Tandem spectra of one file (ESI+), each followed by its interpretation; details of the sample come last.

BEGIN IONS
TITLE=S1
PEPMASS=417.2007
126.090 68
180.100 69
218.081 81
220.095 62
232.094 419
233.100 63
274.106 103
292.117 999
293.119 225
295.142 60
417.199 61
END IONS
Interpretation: Candidate ion formulas, none certain: C22H29N2O6+ (score 0.45, explains 92%). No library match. Retention 4.3 min.

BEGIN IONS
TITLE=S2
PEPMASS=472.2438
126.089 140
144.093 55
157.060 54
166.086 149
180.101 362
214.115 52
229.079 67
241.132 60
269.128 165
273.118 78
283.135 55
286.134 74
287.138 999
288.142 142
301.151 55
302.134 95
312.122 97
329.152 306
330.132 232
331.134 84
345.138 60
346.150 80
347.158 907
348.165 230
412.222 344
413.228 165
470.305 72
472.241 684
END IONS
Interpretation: Likely formula C25H33N3O6 ([M+H]+, ion C25H34N3O6+). Likely class: Tetrapyrroles and derivatives. Retention 4.3 min.
Peaks: 126.089: C7H12NO+ | 157.060: C6H9N2O3+ | 180.101: C10H14NO2+ | 214.115: C9H16N3O3+ | 229.079: C9H13N2O5+ | 241.132: C15H17N2O+ | 269.128: C16H17N2O2+ | 287.138: C16H19N2O3+ | 301.151: C17H21N2O3+ | 312.122: C18H18NO4+ | 329.152: C23H21O2+ | 330.132: C18H20NO5+ | 345.138: C18H21N2O5+ | 412.222: C23H30N3O4+ | 472.241: C25H34N3O6+ (precursor)

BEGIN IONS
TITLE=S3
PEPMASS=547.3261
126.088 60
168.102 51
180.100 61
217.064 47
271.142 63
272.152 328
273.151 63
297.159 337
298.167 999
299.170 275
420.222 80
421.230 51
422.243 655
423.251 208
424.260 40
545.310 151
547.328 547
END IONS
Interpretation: Likely formula C32H42N4O4 ([M+H]+, ion C32H43N4O4+). This scan alone may not settle the call. Retention 4.4 min.
Peaks: 168.102: C9H14NO2+ | 180.100: C10H14NO2+ | 217.064: C16H9O+ | 271.142: C16H19N2O2+ | 273.151: C11H21N4O4+ | 420.222: C25H30N3O3+ | 421.230: C27H33O4+ | 423.251: C27H35O4+ | 424.260: C30H34NO+ | 547.328: C32H43N4O4+ (precursor)

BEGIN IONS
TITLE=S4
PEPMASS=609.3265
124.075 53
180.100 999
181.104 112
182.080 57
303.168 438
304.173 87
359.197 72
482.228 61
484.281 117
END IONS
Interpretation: Likely formula C33H44N4O7 ([M+H]+, ion C33H45N4O7+). Likely class: Tetrapyrroles and derivatives. Retention 4.4 min.
Peaks: 124.075: C7H10NO+ | 180.100: C10H14NO2+ | 182.080: C9H12NO3+ | 303.168: C17H23N2O3+ | 359.197: C25H27O2+ | 484.281: C32H38NO3+
Chance of each structure for C33H44N4O7 [M+H]+: CCC1=C(C)C(Cc2[nH]c(Cc3[nH]c(CC4NC(=O)C(C)=C4CCO)c(C)c3CCC(=O)O)c(CCC(=O)O)c2C)NC1=O (0.30) | CC=C1C(=O)NC(Cc2[nH]c(Cc3[nH]c(=CC4NC(=O)C(C)C4CC)c(=CO)c3CCC(=O)O)c(CCC(=O)O)c2C)C1C (0.04) | CCC1C(=O)NC(Cc2[nH]c(Cc3[nH]c(C=C4NC(=O)C(C)C4CC)c(C)c3CCC(=O)O)c(CCC(=O)O)c2C)C1=CO (0.04) | not listed (0.62)

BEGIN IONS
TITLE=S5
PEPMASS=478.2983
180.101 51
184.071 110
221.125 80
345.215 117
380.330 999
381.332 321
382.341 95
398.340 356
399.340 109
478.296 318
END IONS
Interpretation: Tentative composition C27H44NO4S+. Likely class: Steroids and steroid derivatives. Retention 4.4 min.
Peaks: 180.101: C10H14NO2+ | 380.330: C27H42N+ | 382.341: C27H44N+ | 398.340: C27H44NO+ | 478.296: C27H44NO4S+ (precursor)

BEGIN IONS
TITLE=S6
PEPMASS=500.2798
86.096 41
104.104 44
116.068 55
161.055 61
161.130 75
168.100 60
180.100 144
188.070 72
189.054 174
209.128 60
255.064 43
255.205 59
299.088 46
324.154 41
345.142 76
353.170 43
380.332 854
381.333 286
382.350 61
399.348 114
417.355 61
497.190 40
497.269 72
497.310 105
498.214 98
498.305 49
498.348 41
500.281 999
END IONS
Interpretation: Tentative composition C27H43NNaO4S+. This scan alone may not settle the call. Retention 4.4 min.

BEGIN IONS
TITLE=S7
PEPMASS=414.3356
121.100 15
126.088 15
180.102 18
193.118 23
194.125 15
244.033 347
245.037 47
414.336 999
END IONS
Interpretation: Tentative composition C27H44NO2+. This scan alone may not settle the call. Retention 4.5 min.

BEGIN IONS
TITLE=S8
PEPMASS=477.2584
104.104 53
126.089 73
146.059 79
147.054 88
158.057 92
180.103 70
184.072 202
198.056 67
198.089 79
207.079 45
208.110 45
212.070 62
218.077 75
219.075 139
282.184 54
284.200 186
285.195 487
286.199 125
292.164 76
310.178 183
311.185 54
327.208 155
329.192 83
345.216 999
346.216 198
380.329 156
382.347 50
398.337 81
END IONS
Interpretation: Likely formula C25H36N2O7 ([M+H]+, ion C25H37N2O7+). This scan alone may not settle the call. Retention 4.5 min.
Peaks: 146.059: C9H8NO+ | 147.054: C8H7N2O+ | 198.089: C13H12NO+ | 207.079: C15H11O+ | 208.110: C15H14N+ | 212.070: C13H10NO2+ | 219.075: C11H11N2O3+ | 282.184: C19H24NO+ | 284.200: C19H26NO+ | 285.195: C18H25N2O+ | 310.178: C20H24NO2+ | 327.208: C13H31N2O7+ | 329.192: C17H29O6+ | 345.216: C20H29N2O3+ | 346.216: C17H32NO6+

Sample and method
Organism: Homo sapiens
Instrument: maXis
Preparation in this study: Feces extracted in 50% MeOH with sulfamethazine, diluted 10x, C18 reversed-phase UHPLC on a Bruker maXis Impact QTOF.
Treatment: no buffer
Material: feces
Clinical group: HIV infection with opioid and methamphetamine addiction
Method: C18 RP-UHPLC, Bruker maXis Impact
Extract: 50% methanol
Title: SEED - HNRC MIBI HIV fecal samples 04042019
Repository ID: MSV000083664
